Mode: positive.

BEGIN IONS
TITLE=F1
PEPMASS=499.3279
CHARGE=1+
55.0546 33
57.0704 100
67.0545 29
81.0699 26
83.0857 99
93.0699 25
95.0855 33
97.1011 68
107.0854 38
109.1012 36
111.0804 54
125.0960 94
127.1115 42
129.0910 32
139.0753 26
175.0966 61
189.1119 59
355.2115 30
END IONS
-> Small ions: 129.0910 C7H13O2+, 127.1115 C8H15O+, 111.0804 C7H11O+, 109.1012 C8H13+, 107.0854 C8H11+, 97.1011 C7H13+, 95.0855 C7H11+, 93.0699 C7H9+, 83.0857 C6H11+, 81.0699 C6H9+, 67.0545 C5H7+, 57.0704 C4H9+, 55.0546 C4H7+. Candidate ion formulas, none certain: C27H47O8+, score 0.20. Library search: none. RT = 6.5 min

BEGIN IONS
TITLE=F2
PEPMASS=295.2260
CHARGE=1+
57.0703 23 C4H9+
67.0545 51 C5H7+
69.0701 37 C5H9+
71.0858 23 C5H11+
79.0544 34 C6H7+
81.0337 35 C5H5O+
81.0700 51 C6H9+
93.0698 53 C7H9+
95.0490 39 C6H7O+
95.0854 33 C7H11+
105.0699 23 C8H9+
107.0854 35 C8H11+
109.1011 31 C8H13+
121.1010 22
133.1011 34
151.1117 77 C10H15O+
277.2156 100 C18H29O2+ (H2O lost)
295.2264 29 C18H31O3+ (precursor)
END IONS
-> Tentatively the lipid FA 18:3;O (C18H30O3, [M+H]+). Estimated probability 0.56. RT = 6.6 min

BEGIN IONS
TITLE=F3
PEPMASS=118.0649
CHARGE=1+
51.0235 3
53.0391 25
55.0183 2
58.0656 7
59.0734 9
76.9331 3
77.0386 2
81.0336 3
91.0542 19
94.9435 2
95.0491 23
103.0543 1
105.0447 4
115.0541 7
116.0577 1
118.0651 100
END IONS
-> Best ion formula, uncertain: C8H8N+. RT = 6.5 min

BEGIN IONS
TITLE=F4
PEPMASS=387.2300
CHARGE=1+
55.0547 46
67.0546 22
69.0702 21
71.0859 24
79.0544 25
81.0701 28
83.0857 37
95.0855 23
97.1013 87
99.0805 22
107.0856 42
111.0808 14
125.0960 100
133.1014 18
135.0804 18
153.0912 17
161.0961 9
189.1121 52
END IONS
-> Small ions: 111.0808 C7H11O+, 107.0856 C8H11+, 99.0805 C6H11O+, 97.1013 C7H13+, 95.0855 C7H11+, 83.0857 C6H11+, 81.0701 C6H9+, 79.0544 C6H7+, 71.0859 C5H11+, 69.0702 C5H9+, 67.0546 C5H7+, 55.0547 C4H7+. Formula: undetermined. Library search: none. RT = 6.5 min

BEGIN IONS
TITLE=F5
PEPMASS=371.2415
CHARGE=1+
55.0547 24 C4H7+
57.0703 100 C4H9+
67.0545 26 C5H7+
69.0702 8 C5H9+
79.0542 13 C6H7+
81.0701 21 C6H9+
83.0857 25 C6H11+
93.0701 8 C7H9+
95.0854 11 C7H11+
97.1012 79 C7H13+
107.0854 21 C8H11+
109.1011 29 C8H13+
125.0960 84
127.1117 40 C8H15O+
135.0803 9
189.1121 47 C9H17O4+
227.1277 20 C12H19O4+
371.2439 34 C20H35O6+ (precursor)
END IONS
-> Best ion formula, uncertain: C20H35O6+. Estimated probability 0.88. RT = 6.6 min

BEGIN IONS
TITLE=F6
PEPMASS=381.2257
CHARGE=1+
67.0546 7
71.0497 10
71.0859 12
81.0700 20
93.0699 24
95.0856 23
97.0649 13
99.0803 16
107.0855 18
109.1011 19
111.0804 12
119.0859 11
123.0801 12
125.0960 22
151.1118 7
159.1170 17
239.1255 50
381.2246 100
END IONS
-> Small ions: 159.1170 C12H15+, 151.1118 C10H15O+, 119.0859 C9H11+, 111.0804 C7H11O+, 109.1011 C8H13+, 107.0855 C8H11+, 99.0803 C6H11O+, 97.0649 C6H9O+, 95.0856 C7H11+, 93.0699 C7H9+, 81.0700 C6H9+, 71.0859 C5H11+, 71.0497 C4H7O+, 67.0546 C5H7+. Formula: undetermined. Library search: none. RT = 6.5 min

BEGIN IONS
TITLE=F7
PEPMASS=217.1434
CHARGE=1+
55.0547 41 C4H7+
81.0701 42 C6H9+
83.0857 32 C6H11+
91.0544 32 C7H7+
95.0854 33 C7H11+
97.1012 100 C7H13+
105.0697 36 C8H9+
107.0854 66 C8H11+
119.0855 46 C9H11+ (C2H10O4 lost)
125.0960 90
133.1012 48
135.0805 27
147.1167 44
157.1010 31
159.1169 34
161.1323 34
199.1480 30
217.1433 28 C11H21O4+ (precursor)
END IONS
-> Ion C11H21O4+, likely [M+H]+ of C11H20O4; structure open. Estimated probability 0.89. RT = 6.5 min

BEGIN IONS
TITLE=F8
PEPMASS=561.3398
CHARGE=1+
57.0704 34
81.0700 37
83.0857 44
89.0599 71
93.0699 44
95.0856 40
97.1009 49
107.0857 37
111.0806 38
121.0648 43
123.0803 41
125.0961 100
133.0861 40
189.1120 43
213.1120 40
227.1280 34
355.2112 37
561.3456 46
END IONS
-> Small ions: 121.0648 C8H9O+, 111.0806 C7H11O+, 107.0857 C8H11+, 97.1009 C7H13+, 95.0856 C7H11+, 93.0699 C7H9+, 89.0599 C4H9O2+, 83.0857 C6H11+, 81.0700 C6H9+, 57.0704 C4H9+. Possible markers: 89.0599 (polyethylene glycol unit). Candidate ion formulas, none certain: C32H49O8+, score 0.29. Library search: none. RT = 6.5 min

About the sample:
Sample origin: Homo sapiens
Acquired on: Q Exactive
Time: visit 1
Treatment: sleep restriction/sleep loss
Method: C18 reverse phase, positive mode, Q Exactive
Material: stool
Extract: ethanol-water (9:1)
Data set: ONR Primary - Stool
